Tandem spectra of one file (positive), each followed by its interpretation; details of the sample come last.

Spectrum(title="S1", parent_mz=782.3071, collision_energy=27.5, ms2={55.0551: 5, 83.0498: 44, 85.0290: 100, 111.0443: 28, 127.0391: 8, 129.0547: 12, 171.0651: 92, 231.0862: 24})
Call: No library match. Formula: undetermined. Small ions: 129.0547 C6H9O3+, 127.0391 C6H7O3+, 111.0443 C6H7O2+, 85.0290 C4H5O2+, 83.0498 C5H7O+.

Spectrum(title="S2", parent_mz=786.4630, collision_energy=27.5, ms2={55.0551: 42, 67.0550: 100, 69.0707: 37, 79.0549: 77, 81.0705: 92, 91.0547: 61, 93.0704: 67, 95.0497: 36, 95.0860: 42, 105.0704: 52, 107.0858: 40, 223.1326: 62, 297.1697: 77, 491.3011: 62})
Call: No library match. Formula: undetermined. Small ions: 107.0858 C8H11+, 105.0704 C8H9+, 95.0860 C7H11+, 95.0497 C6H7O+, 93.0704 C7H9+, 91.0547 C7H7+, 81.0705 C6H9+, 79.0549 C6H7+. Often a marker: 91.0547 (benzyl or tropylium); isomers are possible.

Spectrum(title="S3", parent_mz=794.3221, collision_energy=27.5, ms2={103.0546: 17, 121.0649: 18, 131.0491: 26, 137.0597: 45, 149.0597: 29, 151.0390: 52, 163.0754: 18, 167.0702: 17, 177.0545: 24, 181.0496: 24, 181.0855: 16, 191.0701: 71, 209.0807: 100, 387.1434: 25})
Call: [M+NH4]+ of C38H48O17; a weak lead is COc1cc(C(O)C(CO)Oc2c(OC)cc(C3OC(c4cc(OC)c(O)c(OC)c4)C4COCC34)cc2OC)ccc1OC1OC(CO)C(O)C(O)C1O or something close to it. Likely class: Lignan glycosides. Estimated probability 0.52.
Fragment ions: 103.0546: C8H7+ | 121.0649: C8H9O+ | 131.0491: C9H7O+ | 137.0597: C8H9O2+ | 149.0597: C9H9O2+ | 151.0390: C8H7O3+ | 163.0754: C10H11O2+ | 167.0702: C9H11O3+ | 177.0545: C10H9O3+ | 181.0496: C9H9O4+ | 181.0855: C10H13O3+ | 191.0701: C11H11O3+ | 209.0807: C11H13O4+ | 387.1434: C21H23O7+

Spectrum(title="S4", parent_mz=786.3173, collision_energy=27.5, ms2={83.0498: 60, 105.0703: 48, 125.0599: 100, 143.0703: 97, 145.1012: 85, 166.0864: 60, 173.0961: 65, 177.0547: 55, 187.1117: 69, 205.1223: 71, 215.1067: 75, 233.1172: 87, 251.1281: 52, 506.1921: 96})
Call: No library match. Formula: undetermined. Small ions: 145.1012 C11H13+, 143.0703 C7H11O3+, 125.0599 C7H9O2+, 105.0703 C8H9+, 83.0498 C5H7O+.

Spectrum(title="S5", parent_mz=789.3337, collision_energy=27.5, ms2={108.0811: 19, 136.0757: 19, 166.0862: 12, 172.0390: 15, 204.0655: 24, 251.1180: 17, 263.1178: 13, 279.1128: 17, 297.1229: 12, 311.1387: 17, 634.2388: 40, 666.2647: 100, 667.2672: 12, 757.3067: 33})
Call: Ion C41H49N4O12+, likely [M+H]+ of C41H48N4O12; structure open. Estimated probability 0.75.
Fragment ions: 108.0811: C7H10N+ | 136.0757: C8H10NO+ | 166.0862: C9H12NO2+ | 172.0390: C10H6NO2+ | 204.0655: C11H10NO3+ | 251.1180: C16H15N2O+ | 263.1178: C17H15N2O+ | 279.1128: C17H15N2O2+ | 297.1229: C17H17N2O3+ | 311.1387: C18H19N2O3+ | 634.2388: C33H36N3O10+ | 666.2647: C34H40N3O11+ | 757.3067: C40H45N4O11+ (CH4O lost)

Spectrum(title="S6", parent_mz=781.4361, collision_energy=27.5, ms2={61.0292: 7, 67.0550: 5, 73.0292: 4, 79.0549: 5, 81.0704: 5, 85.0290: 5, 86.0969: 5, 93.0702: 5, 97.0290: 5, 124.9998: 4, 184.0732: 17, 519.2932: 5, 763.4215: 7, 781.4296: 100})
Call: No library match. Formula: undetermined. Small ions: 97.0290 C5H5O2+, 93.0702 C7H9+, 86.0969 C5H12N+, 85.0290 C4H5O2+, 81.0704 C6H9+.

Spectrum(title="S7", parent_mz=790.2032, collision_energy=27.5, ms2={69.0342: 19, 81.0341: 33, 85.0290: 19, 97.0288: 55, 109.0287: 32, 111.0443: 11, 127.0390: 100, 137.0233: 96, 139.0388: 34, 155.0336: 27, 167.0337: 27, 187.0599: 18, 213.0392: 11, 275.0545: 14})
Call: Ion C32H40NO22+, likely [M+NH4]+ of C32H36O22; structure open. Estimated probability 0.83.
Fragment ions: 69.0342: C4H5O+ | 81.0341: C5H5O+ | 85.0290: C4H5O2+ | 97.0288: C5H5O2+ | 109.0287: C6H5O2+ | 111.0443: C6H7O2+ | 127.0390: C6H7O3+ | 137.0233: C7H5O3+ | 139.0388: C7H7O3+ | 155.0336: C7H7O4+ | 167.0337: C8H7O4+ | 187.0599: C8H11O5+ | 213.0392: C9H9O6+ | 275.0545: C14H11O6+

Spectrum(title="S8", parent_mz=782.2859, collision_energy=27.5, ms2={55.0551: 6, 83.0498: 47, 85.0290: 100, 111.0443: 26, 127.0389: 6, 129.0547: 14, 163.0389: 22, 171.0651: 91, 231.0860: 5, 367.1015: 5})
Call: Tentative composition C36H48NO18+. Estimated probability 0.81.
Fragment ions: 55.0551: C4H7+ | 83.0498: C5H7O+ | 85.0290: C4H5O2+ | 111.0443: C6H7O2+ | 127.0389: C6H7O3+ | 129.0547: C6H9O3+ | 163.0389: C9H7O3+ | 171.0651: C8H11O4+ | 231.0860: C10H15O6+

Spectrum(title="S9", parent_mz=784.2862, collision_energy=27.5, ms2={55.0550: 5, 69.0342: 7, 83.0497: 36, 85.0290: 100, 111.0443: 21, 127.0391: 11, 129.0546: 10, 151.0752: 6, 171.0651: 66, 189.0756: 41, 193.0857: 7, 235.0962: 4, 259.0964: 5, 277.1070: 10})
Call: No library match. Formula: undetermined. Small ions: 129.0546 C6H9O3+, 127.0391 C6H7O3+, 111.0443 C6H7O2+, 85.0290 C4H5O2+, 83.0497 C5H7O+.

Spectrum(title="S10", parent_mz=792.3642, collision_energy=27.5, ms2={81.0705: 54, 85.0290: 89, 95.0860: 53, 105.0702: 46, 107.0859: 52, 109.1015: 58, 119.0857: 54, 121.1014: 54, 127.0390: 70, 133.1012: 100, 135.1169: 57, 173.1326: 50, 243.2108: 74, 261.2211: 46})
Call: Tentative composition C36H58NO18+. Estimated probability 0.86.
Fragment ions: 81.0705: C6H9+ | 85.0290: C4H5O2+ | 95.0860: C7H11+ | 105.0702: C8H9+ | 107.0859: C8H11+ | 109.1015: C8H13+ | 119.0857: C9H11+ | 121.1014: C9H13+ | 127.0390: C6H7O3+ | 133.1012: C10H13+ | 135.1169: C10H15+ | 173.1326: C13H17+ | 243.2108: C18H27+ | 261.2211: C18H29O+

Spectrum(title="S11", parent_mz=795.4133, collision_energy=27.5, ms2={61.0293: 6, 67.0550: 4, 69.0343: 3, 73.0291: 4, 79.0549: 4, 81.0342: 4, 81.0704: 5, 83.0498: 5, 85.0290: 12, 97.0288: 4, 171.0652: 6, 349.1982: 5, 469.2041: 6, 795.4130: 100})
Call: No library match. Formula: undetermined. Small ions: 171.0652 C8H11O4+, 97.0288 C5H5O2+, 85.0290 C4H5O2+, 83.0498 C5H7O+, 81.0704 C6H9+, 79.0549 C6H7+.

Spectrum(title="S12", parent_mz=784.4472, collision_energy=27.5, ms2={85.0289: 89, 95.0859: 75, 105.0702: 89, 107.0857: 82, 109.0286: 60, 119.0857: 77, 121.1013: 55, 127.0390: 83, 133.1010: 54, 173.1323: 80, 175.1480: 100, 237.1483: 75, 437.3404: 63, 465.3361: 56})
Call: Tentative composition C40H66NO14+. Estimated probability 0.89.
Fragment ions: 85.0289: C4H5O2+ | 95.0859: C7H11+ | 105.0702: C8H9+ | 107.0857: C8H11+ | 109.0286: C6H5O2+ | 119.0857: C9H11+ | 121.1013: C9H13+ | 127.0390: C6H7O3+ | 133.1010: C10H13+ | 173.1323: C13H17+ | 175.1480: C13H19+ | 237.1483: C14H21O3+ | 465.3361: C31H45O3+

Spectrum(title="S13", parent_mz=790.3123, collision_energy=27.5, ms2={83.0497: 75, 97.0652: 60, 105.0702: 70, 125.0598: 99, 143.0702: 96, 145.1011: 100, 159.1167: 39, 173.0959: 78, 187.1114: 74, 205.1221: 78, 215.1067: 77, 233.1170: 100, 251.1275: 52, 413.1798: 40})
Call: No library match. Formula: undetermined. Small ions: 159.1167 C12H15+, 145.1011 C11H13+, 143.0702 C7H11O3+, 125.0598 C7H9O2+, 105.0702 C8H9+, 97.0652 C6H9O+, 83.0497 C5H7O+.

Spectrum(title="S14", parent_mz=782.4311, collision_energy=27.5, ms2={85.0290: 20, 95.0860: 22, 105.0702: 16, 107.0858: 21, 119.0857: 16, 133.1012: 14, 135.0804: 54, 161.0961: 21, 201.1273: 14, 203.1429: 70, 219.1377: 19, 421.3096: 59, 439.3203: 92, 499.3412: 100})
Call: Tentative composition C40H64NO14+. Estimated probability 0.60.
Possible structures for C40H60O14 [M+NH4]+ (probability): CC1(C)CCC2(C(=O)O)C(=O)CC3(C)C(=CCC4C5(C)CC(=O)C(OC6OCC(O)C(OC7OCC(O)C(O)C7O)C6O)C(C)(CO)C5CCC43C)C2C1, p=10% | CC1(C(=O)O)CCC2(C)CCC3(C)C(=CC(=O)C4C5CCC(OC6OC(C(=O)O)C(O)C(O)C6OC6OCC(O)C(O)C6O)C(C)(C)C5CCC43C)C2C1, p=4% | not listed, p=86%
Fragment ions: 85.0290: C4H5O2+ | 95.0860: C7H11+ | 105.0702: C8H9+ | 107.0858: C8H11+ | 119.0857: C9H11+ | 133.1012: C10H13+ | 135.0804: C9H11O+ | 161.0961: C11H13O+ | 201.1273: C14H17O+ | 203.1429: C14H19O+ | 219.1377: C14H19O2+ | 421.3096: C29H41O2+ | 439.3203: C29H43O3+ | 499.3412: C31H47O5+

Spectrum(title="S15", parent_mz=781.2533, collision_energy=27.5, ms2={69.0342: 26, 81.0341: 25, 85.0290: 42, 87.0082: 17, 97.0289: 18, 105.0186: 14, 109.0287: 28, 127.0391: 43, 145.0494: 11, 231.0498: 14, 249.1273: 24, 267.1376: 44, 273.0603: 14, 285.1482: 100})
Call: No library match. Formula: undetermined. Small ions: 127.0391 C6H7O3+, 109.0287 C6H5O2+, 105.0186 C3H5O4+, 97.0289 C5H5O2+, 87.0082 C3H3O3+, 85.0290 C4H5O2+, 81.0341 C5H5O+.

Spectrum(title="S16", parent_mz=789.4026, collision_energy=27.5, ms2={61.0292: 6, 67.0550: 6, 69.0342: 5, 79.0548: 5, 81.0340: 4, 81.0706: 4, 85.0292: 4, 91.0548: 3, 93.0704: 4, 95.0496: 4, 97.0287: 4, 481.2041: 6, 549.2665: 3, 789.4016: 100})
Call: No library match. Formula: undetermined. Small ions: 97.0287 C5H5O2+, 95.0496 C6H7O+, 93.0704 C7H9+, 91.0548 C7H7+, 81.0340 C5H5O+, 79.0548 C6H7+. Often a marker: 91.0548 (benzyl or tropylium); isomers are possible.

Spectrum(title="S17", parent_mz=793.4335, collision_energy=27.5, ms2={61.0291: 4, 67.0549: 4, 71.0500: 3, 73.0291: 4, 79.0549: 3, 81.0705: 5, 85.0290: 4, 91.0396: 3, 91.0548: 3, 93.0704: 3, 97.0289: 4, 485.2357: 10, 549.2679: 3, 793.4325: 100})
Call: Tentative composition C40H66NaO14+. Estimated probability 0.63.
Fragment ions: 61.0291: C2H5O2+ | 67.0549: C5H7+ | 71.0500: C4H7O+ | 73.0291: C3H5O2+ | 79.0549: C6H7+ | 81.0705: C6H9+ | 85.0290: C4H5O2+ | 91.0396: C3H7O3+ | 91.0548: C7H7+ | 93.0704: C7H9+ | 97.0289: C5H5O2+ | 485.2357: C22H38NaO10+ | 549.2679: C27H42NaO10+ | 793.4325: precursor

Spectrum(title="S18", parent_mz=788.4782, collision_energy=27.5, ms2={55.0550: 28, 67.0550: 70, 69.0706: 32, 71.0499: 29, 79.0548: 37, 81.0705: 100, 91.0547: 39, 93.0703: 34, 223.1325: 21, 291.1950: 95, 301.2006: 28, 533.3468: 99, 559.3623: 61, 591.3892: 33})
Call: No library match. Formula: undetermined. Small ions: 93.0703 C7H9+, 91.0547 C7H7+, 81.0705 C6H9+, 79.0548 C6H7+. Often a marker: 91.0547 (benzyl or tropylium); isomers are possible.

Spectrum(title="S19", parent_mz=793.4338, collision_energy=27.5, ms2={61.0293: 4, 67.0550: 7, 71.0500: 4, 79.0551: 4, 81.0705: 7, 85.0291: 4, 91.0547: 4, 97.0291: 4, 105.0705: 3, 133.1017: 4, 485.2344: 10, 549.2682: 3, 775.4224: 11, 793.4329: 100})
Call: Tentative composition C40H66NaO14+. Estimated probability 0.63.
Fragment ions: 61.0293: C2H5O2+ | 67.0550: C5H7+ | 71.0500: C4H7O+ | 79.0551: C6H7+ | 81.0705: C6H9+ | 85.0291: C4H5O2+ | 91.0547: C7H7+ | 97.0291: C5H5O2+ | 105.0705: C8H9+ | 133.1017: C10H13+ | 549.2682: C27H42NaO10+ | 775.4224: C40H64NaO13+ (H2O lost) | 793.4329: precursor

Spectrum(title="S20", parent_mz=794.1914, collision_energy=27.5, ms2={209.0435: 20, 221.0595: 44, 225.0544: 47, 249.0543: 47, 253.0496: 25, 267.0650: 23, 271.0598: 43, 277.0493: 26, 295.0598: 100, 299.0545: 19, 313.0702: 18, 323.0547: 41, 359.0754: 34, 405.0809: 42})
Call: Ion C38H36NO18+, likely [M+NH4]+ of C38H32O18; structure open. Likely class: 2-arylbenzofuran flavonoids. Estimated probability 0.75.
Possible structures for C38H32O18 [M+NH4]+ (probability): O=C(O)COC(=O)C(Cc1ccc(O)c(O)c1)OC(=O)C1c2c(C=CC(=O)OC(Cc3ccc(O)c(O)c3)C(=O)O)ccc(O)c2OC1c1ccc(O)c(O)c1 (in silico), p=11% | not listed, p=89%
Fragment ions: 221.0595: C15H9O2+ | 225.0544: C14H9O3+ | 249.0543: C16H9O3+ | 253.0496: C15H9O4+ | 267.0650: C16H11O4+ | 271.0598: C15H11O5+ | 277.0493: C17H9O4+ | 295.0598: C17H11O5+ | 299.0545: C16H11O6+ | 313.0702: C17H13O6+ | 323.0547: C18H11O6+ | 359.0754: C18H15O8+ | 405.0809: C19H17O10+

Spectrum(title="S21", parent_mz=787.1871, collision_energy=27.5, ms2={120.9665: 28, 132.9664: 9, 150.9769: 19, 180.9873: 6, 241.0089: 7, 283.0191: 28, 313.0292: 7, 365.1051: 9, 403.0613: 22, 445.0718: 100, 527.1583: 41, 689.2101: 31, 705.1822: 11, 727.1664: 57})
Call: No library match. Formula: undetermined. Mass differences fit C2H4O2 to 727.1664, H3PO4 to 689.2101.

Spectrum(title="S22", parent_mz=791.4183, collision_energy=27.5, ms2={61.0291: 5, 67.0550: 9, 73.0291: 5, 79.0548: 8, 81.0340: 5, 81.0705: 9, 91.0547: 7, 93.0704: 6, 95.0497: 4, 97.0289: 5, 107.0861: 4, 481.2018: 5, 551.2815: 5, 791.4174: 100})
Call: Ion C40H64NaO14+, likely [M+Na]+ of C40H64O14; structure open. Estimated probability 0.78.
Fragment ions: 61.0291: C2H5O2+ | 67.0550: C5H7+ | 73.0291: C3H5O2+ | 79.0548: C6H7+ | 81.0340: C5H5O+ | 81.0705: C6H9+ | 91.0547: C7H7+ | 93.0704: C7H9+ | 95.0497: C6H7O+ | 97.0289: C5H5O2+ | 107.0861: C8H11+ | 791.4174: precursor

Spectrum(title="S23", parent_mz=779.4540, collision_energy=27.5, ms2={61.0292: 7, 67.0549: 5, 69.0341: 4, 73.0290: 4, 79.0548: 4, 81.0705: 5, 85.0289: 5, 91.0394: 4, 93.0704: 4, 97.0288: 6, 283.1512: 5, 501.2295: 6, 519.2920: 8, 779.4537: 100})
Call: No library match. Formula: undetermined. Small ions: 97.0288 C5H5O2+, 93.0704 C7H9+, 91.0394 C3H7O3+, 85.0289 C4H5O2+, 79.0548 C6H7+, 73.0290 C3H5O2+.

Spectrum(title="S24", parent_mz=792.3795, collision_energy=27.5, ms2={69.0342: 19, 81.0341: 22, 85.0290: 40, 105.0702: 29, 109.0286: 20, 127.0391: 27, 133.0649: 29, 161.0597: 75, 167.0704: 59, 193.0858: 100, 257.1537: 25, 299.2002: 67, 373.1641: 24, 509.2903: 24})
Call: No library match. Formula: undetermined. Small ions: 127.0391 C6H7O3+, 109.0286 C6H5O2+, 105.0702 C8H9+, 85.0290 C4H5O2+, 81.0341 C5H5O+.

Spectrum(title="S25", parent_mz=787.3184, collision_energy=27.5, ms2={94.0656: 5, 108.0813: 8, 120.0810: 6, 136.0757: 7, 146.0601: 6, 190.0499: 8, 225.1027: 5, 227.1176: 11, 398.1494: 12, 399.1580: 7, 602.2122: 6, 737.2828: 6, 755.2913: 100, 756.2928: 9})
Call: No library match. Formula: undetermined. Small ions: 136.0757 C8H10NO+, 120.0810 C8H10N+, 108.0813 C7H10N+, 94.0656 C6H8N+.

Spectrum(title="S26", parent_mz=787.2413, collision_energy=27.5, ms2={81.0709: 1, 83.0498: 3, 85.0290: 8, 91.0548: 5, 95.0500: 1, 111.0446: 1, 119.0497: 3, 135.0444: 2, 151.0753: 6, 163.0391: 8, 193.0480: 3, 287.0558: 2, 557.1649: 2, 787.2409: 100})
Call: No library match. Formula: undetermined. Small ions: 111.0446 C6H7O2+, 91.0548 C7H7+, 85.0290 C4H5O2+. Often a marker: 91.0548 (benzyl or tropylium); isomers are possible.

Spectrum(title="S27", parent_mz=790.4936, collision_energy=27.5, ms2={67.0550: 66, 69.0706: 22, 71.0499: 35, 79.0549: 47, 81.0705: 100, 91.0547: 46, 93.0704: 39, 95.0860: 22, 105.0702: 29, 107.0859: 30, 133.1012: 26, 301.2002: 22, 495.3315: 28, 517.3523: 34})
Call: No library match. Formula: undetermined. Small ions: 133.1012 C10H13+, 107.0859 C8H11+, 105.0702 C8H9+, 95.0860 C7H11+, 93.0704 C7H9+, 91.0547 C7H7+, 81.0705 C6H9+, 79.0549 C6H7+. Often a marker: 91.0547 (benzyl or tropylium); isomers are possible.

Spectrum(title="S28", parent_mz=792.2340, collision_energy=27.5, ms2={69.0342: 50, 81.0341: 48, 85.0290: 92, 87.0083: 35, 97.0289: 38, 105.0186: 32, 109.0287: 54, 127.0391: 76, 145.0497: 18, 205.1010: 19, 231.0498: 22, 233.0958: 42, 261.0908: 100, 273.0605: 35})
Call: Tentative composition C36H42NO19+. Estimated probability 0.84.
Fragment ions: 69.0342: C4H5O+ | 81.0341: C5H5O+ | 85.0290: C4H5O2+ | 87.0083: C3H3O3+ | 97.0289: C5H5O2+ | 105.0186: C3H5O4+ | 109.0287: C6H5O2+ | 127.0391: C6H7O3+ | 145.0497: C6H9O4+ | 205.1010: C16H13+ | 231.0498: C9H11O7+ | 233.0958: C17H13O+ | 261.0908: C18H13O2+ | 273.0605: C11H13O8+

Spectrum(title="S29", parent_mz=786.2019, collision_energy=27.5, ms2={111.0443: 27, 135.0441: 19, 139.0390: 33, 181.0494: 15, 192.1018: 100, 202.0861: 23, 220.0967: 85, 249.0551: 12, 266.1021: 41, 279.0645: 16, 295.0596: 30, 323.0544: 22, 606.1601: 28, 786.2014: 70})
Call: Tentative composition C40H36NO16+. Estimated probability 0.58.
Fragment ions: 111.0443: C6H7O2+ | 135.0441: C8H7O2+ | 139.0390: C7H7O3+ | 181.0494: C9H9O4+ | 192.1018: C11H14NO2+ | 202.0861: C12H12NO2+ | 220.0967: C12H14NO3+ | 249.0551: C16H9O3+ | 266.1021: C13H16NO5+ | 295.0596: C17H11O5+ | 323.0544: C18H11O6+ | 606.1601: C31H28NO12+ | 786.2014: precursor
